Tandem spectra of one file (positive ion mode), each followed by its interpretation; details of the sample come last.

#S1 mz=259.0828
# Very strong (> 70 %)
259.0824 [precursor]
# Medium (10–30 %)
188.0822 [C10H10N3O+ loss of C2HNO2] 232.0718 [C11H10N3O3+ loss of HCN]
# Weak (≤ 10 %)
52.9777 51.0263
Interpretation: Best ion formula, uncertain: C12H11N4O3+. Confidence 0.59. tR 2.4 min.

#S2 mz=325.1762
# Very strong (> 70 %)
325.1756 [precursor]
# Medium (10–30 %)
207.1130 [C11H15N2O2+ loss of C5H10O3] 225.1234 [C11H17N2O3+ loss of C5H8O2]
# Weak (≤ 10 %)
307.1638 [C16H23N2O4+ loss of H2O] 101.0597 [C5H9O2+] 55.0548 [C4H7+] 126.0548 [C6H8NO2+ loss of C10H17NO3] 83.0493 [C5H7O+] 125.0710 [C6H9N2O+] 226.1268
Interpretation: Best ion formula, uncertain: C16H25N2O5+. A better scan would help confirm this. Confidence 0.78. tR 2.4 min.

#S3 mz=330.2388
# Very strong (> 70 %)
72.0810 [C4H10N+]
# Strong (30–70 %)
171.1492 [C9H19N2O+ loss of C7H13NO3]
# Medium (10–30 %)
270.1815 [C13H24N3O3+ loss of C3H8O] 199.1441 [C10H19N2O2+ loss of C6H13NO2]
# Weak (≤ 10 %)
266.0348 86.0966 [C5H12N+] 303.2214 65.8955 73.0729 75.8869
Interpretation: Likely formula C16H31N3O4 ([M+H]+, ion C16H32N3O4+). Confidence 0.95. tR 2.6 min.
Possible structures for C16H31N3O4 [M+H]+ (probability): Val-Val-Leu, CC(C)CC(NC(=O)C(NC(=O)C(N)C(C)C)C(C)C)C(=O)O (0.29); Val-Val-Ile, CCC(C)C(NC(=O)C(NC(=O)C(N)C(C)C)C(C)C)C(=O)O (0.18); other (0.53)

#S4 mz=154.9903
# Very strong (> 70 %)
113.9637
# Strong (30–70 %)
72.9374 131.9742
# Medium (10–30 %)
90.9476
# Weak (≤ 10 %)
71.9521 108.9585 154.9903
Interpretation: Reads as inorganic or metal-containing ion. Confidence 0.80. tR 2.6 min.

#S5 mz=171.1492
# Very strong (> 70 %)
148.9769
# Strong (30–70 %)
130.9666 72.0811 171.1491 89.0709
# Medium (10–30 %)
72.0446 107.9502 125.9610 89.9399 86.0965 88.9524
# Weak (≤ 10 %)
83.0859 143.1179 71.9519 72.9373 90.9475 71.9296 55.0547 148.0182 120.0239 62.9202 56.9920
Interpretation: Best ion formula, uncertain: C9H19N2O+. Some main peaks are unassigned, so the spectrum may be mixed. tR 2.6 min.

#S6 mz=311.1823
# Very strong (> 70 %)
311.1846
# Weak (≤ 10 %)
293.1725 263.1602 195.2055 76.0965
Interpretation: Best ion formula, uncertain: C15H28NaO5+. tR 2.6 min.

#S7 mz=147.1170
# Very strong (> 70 %)
147.1166 [precursor]
# Strong (30–70 %)
119.0854 [C9H11+ loss of C2H4] 105.0699 [C8H9+ loss of C3H6]
# Medium (10–30 %)
91.0542 [C7H7+ loss of C4H8] 84.0445
# Weak (≤ 10 %)
119.0491 123.9643 128.0495 130.0498 128.9503 145.1013 84.0807 130.0283 124.0148 55.0547 72.9373 120.0887 97.0073 102.0547 108.0997 105.9549 93.0696
Interpretation: Best ion formula, uncertain: C11H15+. A better scan would help confirm this. Confidence 0.76. tR 2.6 min.

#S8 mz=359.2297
# Very strong (> 70 %)
200.1395 [C9H18N3O2+ loss of C7H13NO3] 86.0964 [C5H12N+]
# Medium (10–30 %)
155.1178 [C8H15N2O+] 141.1021 [C7H13N2O+] 70.0655 [C4H8N+]
# Weak (≤ 10 %)
183.1130 [C9H15N2O2+ loss of C7H16N2O3] 234.7349 127.9367 228.1346 [C10H18N3O3+ loss of C6H13NO2] 225.0580 87.0553 [C3H7N2O+]
Interpretation: [M+H]+ of C16H30N4O5; a weak lead is Asn-Ile-Leu, CCC(C)C(NC(=O)C(N)CC(N)=O)C(=O)NC(CC(C)C)C(=O)O or something close to it. Confidence 0.52. tR 2.6 min.

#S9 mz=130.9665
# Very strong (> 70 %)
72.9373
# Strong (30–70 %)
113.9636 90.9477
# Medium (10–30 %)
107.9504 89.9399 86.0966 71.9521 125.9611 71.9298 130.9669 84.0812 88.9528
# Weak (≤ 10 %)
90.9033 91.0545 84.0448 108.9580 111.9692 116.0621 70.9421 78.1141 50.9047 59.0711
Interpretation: Reads as inorganic or metal-containing ion. Confidence 0.80. tR 2.6 min.

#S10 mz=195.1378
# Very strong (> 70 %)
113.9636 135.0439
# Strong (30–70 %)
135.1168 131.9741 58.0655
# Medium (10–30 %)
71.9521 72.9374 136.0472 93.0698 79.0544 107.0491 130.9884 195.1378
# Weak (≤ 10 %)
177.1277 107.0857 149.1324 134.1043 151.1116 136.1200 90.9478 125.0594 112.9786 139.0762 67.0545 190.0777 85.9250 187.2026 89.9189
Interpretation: Likely formula C12H18O2 ([M+H]+, ion C12H19O2+). Some main peaks are unassigned, so the spectrum may be mixed. tR 2.7 min.

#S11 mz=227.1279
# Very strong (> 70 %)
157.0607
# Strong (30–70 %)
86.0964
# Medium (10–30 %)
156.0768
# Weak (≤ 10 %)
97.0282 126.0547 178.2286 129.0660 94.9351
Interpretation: By mass alone: 157.0607 C6H9N2O3+, 156.0768 C6H10N3O2+, 97.0282 C5H5O2+, 86.0964 C5H12N+. Commonly read as 86.0964 (leucine or isoleucine immonium), though other structures fit. tR 2.7 min.

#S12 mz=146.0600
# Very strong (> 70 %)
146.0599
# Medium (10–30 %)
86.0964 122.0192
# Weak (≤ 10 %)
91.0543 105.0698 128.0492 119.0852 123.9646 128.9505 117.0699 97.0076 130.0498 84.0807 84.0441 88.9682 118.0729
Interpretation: Best ion formula, uncertain: C9H8NO+. tR 2.7 min.

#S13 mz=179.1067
# Very strong (> 70 %)
119.0855 [C9H11+ loss of C2H4O2]
# Medium (10–30 %)
133.1010 [C10H13+ loss of CH2O2] 179.1066 [precursor] 91.0542 [C7H7+ loss of C4H8O2] 137.0961 [C9H13O+ loss of C2H2O] 161.0961 [C11H13O+ loss of H2O] 56.9653
# Weak (≤ 10 %)
105.0699 [C8H9+ loss of C3H6O2] 97.9913 120.0887 117.0695 [C9H9+ loss of C2H6O2] 116.0019 155.9746 135.0803 134.0124 79.0543 143.0855 93.0699 134.1046
Interpretation: Likely formula C11H14O2 ([M+H]+, ion C11H15O2+). Confidence 0.78. tR 2.7 min.

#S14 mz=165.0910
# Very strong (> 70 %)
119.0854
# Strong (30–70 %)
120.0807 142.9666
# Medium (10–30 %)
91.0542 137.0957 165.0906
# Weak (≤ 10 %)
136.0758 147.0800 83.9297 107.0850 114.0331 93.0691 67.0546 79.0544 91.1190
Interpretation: Losses from the precursor: CO to 137.0957, CH2O2 to 119.0854. By mass alone: 136.0758 C8H10NO+, 120.0807 C8H10N+, 119.0854 C9H11+, 91.0542 C7H7+. Commonly read as 120.0807 (phenylalanine immonium), 91.0542 (benzyl or tropylium), though other structures fit. tR 2.7 min.

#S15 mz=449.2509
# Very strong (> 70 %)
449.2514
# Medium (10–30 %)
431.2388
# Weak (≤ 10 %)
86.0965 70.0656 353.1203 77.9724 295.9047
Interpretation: By mass alone: 86.0965 C5H12N+, 70.0656 C4H8N+. Commonly read as 86.0965 (leucine or isoleucine immonium), 70.0656 (proline immonium), though other structures fit. Ranked ion formulas (unconfirmed): C20H37N2O9+, score 0.12. tR 2.8 min.

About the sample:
Organism: Rattus
Mass spectrometer: Q Exactive
Preparation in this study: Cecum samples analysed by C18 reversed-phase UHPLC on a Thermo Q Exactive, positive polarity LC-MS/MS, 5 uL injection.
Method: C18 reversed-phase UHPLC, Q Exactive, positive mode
Material: cecum
Data set: SEED - Rat Cecum
